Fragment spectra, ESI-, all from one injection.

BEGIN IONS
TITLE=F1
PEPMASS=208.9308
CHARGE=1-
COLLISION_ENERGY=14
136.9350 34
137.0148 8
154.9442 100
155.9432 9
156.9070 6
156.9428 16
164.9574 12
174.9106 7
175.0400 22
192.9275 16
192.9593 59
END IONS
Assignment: Reads as inorganic or metal-containing ion. RT 10.2 min.

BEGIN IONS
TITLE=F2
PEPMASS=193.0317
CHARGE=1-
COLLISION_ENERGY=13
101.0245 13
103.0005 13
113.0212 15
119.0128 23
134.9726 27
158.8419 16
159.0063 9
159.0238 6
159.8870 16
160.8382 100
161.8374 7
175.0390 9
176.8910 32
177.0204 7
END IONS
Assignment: Reads as inorganic or metal-containing ion. RT 10.6 min.

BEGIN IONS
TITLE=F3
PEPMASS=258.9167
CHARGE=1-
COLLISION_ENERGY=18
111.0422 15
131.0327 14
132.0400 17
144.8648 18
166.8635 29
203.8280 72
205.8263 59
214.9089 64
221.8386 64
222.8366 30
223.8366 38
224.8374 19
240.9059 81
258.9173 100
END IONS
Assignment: Losses from the precursor: H2O to 240.9059. Formula: undetermined. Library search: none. RT 10.6 min.

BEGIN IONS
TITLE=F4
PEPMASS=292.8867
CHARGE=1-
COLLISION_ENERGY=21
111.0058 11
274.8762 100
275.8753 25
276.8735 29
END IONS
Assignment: Reads as inorganic or metal-containing ion. RT 10.5 min.

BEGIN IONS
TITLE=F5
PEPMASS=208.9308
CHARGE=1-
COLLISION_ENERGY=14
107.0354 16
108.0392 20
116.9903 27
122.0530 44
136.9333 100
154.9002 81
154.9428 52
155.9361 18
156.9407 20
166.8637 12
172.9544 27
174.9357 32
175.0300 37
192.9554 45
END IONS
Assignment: Losses from the precursor: HCl to 172.9544, 3 H2O to 154.9002. Formula: undetermined. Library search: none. RT 10.5 min.

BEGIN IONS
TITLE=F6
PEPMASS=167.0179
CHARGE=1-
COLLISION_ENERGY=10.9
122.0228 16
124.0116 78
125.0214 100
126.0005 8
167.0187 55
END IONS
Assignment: Reads as magnesium adduct ion (MgC4H5N3O3-). RT 13.0 min.

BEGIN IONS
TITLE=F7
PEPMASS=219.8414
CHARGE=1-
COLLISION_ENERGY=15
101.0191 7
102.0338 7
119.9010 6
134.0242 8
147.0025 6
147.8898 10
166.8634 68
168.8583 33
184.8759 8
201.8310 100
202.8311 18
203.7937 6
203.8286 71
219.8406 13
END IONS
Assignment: Reads as inorganic or metal-containing ion. RT 11.8 min.

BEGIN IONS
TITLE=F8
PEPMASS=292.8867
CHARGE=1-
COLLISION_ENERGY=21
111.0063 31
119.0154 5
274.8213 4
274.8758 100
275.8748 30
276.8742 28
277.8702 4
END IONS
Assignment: Reads as inorganic or metal-containing ion. RT 9.7 min.

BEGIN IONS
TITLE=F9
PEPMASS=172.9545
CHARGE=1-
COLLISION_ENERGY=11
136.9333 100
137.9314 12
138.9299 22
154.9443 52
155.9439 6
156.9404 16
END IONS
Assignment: Reads as inorganic or metal-containing ion. RT 10.3 min.

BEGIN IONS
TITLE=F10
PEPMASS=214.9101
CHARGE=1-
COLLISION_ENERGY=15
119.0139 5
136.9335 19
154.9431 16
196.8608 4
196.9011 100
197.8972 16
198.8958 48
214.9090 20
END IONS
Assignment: Reads as inorganic or metal-containing ion. RT 10.5 min.

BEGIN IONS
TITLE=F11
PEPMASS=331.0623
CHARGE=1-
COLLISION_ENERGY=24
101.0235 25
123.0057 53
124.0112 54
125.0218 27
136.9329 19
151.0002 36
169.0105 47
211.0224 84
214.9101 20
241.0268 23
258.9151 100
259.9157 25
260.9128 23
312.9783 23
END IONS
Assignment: Losses from the precursor: C6H10O5 to 169.0105, C6H12O6 to 151.0002. Low-mass fragments fit 101.0235 C4H5O3-. Formula: undetermined. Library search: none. RT 11.3 min.

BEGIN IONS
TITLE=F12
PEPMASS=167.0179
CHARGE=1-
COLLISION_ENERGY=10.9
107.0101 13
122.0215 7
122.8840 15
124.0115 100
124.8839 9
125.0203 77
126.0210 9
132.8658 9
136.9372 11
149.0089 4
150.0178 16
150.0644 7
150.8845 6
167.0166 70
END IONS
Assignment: Reads as magnesium adduct ion (MgC4H5N3O3-). This scan alone may not settle the call. RT 11.9 min.

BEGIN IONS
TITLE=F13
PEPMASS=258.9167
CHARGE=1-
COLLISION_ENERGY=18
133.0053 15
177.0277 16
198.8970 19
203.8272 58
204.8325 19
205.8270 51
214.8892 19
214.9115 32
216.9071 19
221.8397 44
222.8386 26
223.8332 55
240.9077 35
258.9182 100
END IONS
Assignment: Losses from the precursor: C2H2O to 216.9071, C2H4O2 to 198.8970. Formula: undetermined. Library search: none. RT 9.6 min.

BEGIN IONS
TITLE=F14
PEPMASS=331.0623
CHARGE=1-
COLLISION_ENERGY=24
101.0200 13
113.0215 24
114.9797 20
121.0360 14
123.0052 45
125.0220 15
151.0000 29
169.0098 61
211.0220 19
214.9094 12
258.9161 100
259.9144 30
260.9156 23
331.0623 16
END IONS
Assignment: Losses from the precursor: C6H10O5 to 169.0098, C6H12O6 to 151.0000. Formula: undetermined. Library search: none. RT 10.8 min.

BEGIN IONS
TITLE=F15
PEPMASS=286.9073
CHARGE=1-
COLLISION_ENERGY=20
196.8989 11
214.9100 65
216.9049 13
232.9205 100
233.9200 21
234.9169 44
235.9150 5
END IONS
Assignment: Reads as inorganic or metal-containing ion. RT 9.8 min.

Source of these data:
Species: Homo sapiens
Acquired on: Agilent 6550 QTOF
Method: HILIC negative mode
Clinical group: unexplained infertility
Material: follicular fluid
Run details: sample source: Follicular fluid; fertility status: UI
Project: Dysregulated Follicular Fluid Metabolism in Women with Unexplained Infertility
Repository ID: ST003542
